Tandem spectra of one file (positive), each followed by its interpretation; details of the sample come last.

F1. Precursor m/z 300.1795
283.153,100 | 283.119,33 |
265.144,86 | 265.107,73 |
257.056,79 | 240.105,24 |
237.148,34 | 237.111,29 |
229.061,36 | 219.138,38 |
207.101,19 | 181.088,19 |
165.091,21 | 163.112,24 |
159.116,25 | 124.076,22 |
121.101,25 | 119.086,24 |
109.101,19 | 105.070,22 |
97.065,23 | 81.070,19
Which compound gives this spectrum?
Best ion formula, uncertain: C15H26NO5+. RT = 5.8 min

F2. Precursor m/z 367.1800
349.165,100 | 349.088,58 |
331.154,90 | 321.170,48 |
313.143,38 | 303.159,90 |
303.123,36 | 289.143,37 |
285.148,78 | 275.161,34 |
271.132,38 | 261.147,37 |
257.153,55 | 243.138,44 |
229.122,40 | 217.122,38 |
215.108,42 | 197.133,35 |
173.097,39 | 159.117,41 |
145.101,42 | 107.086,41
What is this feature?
Likely calcium adduct ion: CaC18H31O5+. RT = 5.9 min

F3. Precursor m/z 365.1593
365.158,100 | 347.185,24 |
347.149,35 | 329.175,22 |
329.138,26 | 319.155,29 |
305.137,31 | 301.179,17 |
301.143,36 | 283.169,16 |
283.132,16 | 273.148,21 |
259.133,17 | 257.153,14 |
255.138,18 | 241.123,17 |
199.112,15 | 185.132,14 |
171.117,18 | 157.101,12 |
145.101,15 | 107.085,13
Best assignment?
C19H25O7+; most likely C19H24O7 as [M+H]+. No structure assigned. RT = 6.1 min

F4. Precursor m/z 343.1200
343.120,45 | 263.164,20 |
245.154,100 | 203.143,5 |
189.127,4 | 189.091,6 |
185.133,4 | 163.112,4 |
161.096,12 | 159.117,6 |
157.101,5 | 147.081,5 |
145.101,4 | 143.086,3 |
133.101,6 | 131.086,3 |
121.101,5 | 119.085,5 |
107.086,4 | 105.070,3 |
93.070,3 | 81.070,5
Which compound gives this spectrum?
C16H23O6S+; most likely C16H22O6S as [M+H]+. No structure assigned. RT = 6.1 min

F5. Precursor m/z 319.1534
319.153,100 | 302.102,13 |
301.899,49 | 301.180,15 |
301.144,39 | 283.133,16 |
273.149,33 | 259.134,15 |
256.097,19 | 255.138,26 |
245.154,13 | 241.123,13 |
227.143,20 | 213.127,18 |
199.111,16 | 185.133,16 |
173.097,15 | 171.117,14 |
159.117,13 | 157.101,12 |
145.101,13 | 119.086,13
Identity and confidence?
Ion formula C18H23O5+; adduct and structure open. RT = 6.0 min

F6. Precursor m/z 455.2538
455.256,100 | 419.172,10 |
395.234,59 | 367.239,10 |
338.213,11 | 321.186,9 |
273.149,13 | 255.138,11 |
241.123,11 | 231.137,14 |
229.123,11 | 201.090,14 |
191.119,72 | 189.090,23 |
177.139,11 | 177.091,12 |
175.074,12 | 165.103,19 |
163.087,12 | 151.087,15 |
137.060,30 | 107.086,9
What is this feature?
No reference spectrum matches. Tentative formulas, best first: C26H35N2O5+, score 0.66. Precursor loses C2H4O2 to 395.234. Small ions: 165.103 C9H13N2O+, 151.087 C8H11N2O+, 107.086 C8H11+. RT = 6.0 min

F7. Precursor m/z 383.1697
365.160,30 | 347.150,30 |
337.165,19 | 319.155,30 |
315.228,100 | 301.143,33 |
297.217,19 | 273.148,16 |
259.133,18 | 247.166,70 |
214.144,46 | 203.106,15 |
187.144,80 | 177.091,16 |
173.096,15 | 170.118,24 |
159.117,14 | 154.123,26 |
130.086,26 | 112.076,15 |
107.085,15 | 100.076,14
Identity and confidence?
C19H27O8+; most likely C19H26O8 as [M+H]+. No structure assigned. RT = 5.8 min

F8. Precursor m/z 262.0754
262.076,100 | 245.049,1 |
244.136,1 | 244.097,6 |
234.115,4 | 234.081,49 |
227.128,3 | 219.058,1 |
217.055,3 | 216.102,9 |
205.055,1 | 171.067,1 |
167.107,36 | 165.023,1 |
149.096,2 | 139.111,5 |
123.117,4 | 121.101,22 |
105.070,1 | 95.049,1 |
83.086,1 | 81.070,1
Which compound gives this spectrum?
Reads as metal adduct ion. RT = 6.1 min

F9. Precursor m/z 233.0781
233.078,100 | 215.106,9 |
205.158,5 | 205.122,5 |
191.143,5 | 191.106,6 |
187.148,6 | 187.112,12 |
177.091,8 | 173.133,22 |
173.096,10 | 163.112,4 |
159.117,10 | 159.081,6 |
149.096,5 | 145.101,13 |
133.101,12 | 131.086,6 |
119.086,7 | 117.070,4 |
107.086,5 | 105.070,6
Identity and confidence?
C11H14NaO4+; most likely C11H14O4 as [M+Na]+. No structure assigned. RT = 5.7 min

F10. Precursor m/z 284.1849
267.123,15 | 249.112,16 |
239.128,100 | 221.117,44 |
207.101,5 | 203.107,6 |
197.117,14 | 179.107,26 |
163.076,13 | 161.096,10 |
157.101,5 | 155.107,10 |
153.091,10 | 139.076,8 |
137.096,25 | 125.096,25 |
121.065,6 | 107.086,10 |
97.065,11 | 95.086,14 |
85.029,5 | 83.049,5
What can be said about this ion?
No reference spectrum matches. Tentative formulas, best first: C15H26NO4+, score 0.61. Precursor loses C2H7N to 239.128. Small ions: 155.107 C9H15O2+, 153.091 C9H13O2+, 139.076 C8H11O2+, 137.096 C9H13O+, 125.096 C8H13O+, 107.086 C8H11+, 97.065 C6H9O+, 95.086 C7H11+. RT = 6.1 min

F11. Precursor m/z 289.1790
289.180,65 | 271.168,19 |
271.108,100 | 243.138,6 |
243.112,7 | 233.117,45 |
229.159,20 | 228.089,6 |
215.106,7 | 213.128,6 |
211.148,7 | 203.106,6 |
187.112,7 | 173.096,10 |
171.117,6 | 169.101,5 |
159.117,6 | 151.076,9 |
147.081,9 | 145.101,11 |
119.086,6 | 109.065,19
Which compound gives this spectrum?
Best ion formula, uncertain: C18H25O3+. RT = 6.1 min

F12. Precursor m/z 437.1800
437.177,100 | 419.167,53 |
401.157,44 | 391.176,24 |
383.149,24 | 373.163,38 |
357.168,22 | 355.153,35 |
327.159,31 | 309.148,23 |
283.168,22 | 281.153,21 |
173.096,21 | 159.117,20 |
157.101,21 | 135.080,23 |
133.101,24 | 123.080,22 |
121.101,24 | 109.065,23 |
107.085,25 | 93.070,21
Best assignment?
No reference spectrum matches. Formula: undetermined. Precursor loses CH2O2 to 391.176, 3 H2O to 383.149, CH2O2 + H2O to 373.163. Small ions: 159.117 C12H15+, 157.101 C12H13+, 135.080 C9H11O+, 123.080 C8H11O+, 121.101 C9H13+, 109.065 C7H9O+, 107.085 C8H11+, 93.070 C7H9+. RT = 5.9 min

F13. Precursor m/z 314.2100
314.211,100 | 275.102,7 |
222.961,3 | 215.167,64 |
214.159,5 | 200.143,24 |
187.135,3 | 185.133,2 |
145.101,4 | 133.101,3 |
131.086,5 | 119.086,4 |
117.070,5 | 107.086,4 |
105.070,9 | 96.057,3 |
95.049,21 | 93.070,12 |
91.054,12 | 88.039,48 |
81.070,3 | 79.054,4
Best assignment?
Best ion formula, uncertain: C20H28NO2+. RT = 6.2 min

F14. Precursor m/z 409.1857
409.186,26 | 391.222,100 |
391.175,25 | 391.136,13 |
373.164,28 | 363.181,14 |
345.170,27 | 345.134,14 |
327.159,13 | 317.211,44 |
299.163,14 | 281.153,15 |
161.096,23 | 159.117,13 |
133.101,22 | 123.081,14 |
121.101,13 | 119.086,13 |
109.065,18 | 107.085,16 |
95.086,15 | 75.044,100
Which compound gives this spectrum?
C21H29O8+; most likely C21H28O8 as [M+H]+. No structure assigned. RT = 6.1 min

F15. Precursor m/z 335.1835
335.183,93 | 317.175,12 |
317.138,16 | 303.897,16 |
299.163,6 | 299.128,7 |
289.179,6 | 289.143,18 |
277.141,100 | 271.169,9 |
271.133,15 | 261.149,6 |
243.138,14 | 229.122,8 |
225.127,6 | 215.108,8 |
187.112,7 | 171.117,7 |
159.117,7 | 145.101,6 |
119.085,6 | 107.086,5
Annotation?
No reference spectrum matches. Formula: undetermined. Small ions: 171.117 C13H15+, 159.117 C12H15+, 119.085 C9H11+, 107.086 C8H11+. RT = 6.2 min

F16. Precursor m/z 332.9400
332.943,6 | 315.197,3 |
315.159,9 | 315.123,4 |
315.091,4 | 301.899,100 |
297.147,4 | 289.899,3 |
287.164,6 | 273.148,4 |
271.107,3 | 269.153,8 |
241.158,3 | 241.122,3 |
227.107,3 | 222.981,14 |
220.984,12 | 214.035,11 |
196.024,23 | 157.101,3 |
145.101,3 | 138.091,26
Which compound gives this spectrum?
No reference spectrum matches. Formula: undetermined. Precursor loses CH5N to 301.899. RT = 6.2 min

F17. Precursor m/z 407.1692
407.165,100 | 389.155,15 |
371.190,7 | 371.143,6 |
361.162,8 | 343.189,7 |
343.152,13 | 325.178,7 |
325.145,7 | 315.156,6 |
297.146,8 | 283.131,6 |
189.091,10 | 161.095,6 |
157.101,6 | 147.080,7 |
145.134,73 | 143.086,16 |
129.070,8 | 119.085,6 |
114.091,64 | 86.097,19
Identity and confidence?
Reads as metal adduct ion. RT = 6.1 min

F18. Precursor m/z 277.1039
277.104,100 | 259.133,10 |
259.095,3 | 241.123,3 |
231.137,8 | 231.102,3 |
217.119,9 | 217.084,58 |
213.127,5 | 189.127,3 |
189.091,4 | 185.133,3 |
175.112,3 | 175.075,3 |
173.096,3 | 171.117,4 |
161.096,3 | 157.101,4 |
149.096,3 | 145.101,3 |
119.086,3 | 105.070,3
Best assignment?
Best ion formula, uncertain: C13H18NaO5+. RT = 5.8 min

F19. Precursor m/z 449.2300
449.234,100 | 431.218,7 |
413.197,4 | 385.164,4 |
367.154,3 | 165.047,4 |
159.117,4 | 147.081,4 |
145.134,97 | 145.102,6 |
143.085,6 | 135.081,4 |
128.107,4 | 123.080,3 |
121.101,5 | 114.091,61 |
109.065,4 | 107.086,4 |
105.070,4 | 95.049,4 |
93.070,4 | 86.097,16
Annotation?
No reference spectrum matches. Tentative formulas, best first: C24H29N6O3+, score 0.15. Small ions: 145.134 C7H17N2O+, 143.085 C11H11+, 121.101 C9H13+, 114.091 C6H12NO+, 86.097 C5H12N+. Possible markers: 86.097 (leucine or isoleucine immonium). RT = 6.2 min

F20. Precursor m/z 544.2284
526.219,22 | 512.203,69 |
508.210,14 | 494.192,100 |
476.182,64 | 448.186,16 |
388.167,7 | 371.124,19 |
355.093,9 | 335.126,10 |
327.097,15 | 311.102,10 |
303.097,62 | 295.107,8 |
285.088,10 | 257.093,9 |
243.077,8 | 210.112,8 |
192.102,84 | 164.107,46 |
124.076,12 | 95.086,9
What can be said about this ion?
C27H34N3O9+; most likely C27H33N3O9 as [M+H]+. No structure assigned. RT = 5.8 min

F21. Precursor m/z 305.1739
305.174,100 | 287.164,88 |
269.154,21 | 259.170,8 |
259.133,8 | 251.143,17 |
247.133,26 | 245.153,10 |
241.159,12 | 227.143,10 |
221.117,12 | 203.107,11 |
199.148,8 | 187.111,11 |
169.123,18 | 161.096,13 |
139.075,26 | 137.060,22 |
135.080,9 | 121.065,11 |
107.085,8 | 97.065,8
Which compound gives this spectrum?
Best ion formula, uncertain: C18H25O4+. A better scan would help confirm this. RT = 6.1 min

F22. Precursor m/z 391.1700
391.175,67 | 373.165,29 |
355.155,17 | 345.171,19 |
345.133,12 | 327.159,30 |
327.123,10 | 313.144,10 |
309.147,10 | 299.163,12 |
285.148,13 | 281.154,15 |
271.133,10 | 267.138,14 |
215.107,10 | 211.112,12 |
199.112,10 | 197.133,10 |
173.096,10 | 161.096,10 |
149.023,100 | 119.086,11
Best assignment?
Likely calcium adduct ion: CaC16H33NO5S+. RT = 5.8 min

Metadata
Source given for the study: environmental samples
Acquired on: Q Exactive
Study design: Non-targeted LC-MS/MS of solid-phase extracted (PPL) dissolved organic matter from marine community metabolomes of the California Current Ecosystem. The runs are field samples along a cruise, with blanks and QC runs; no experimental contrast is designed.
Latitude and longitude as deposited: 34.85 N, 121.59 W
Material: seawater dissolved organic matter
Extract: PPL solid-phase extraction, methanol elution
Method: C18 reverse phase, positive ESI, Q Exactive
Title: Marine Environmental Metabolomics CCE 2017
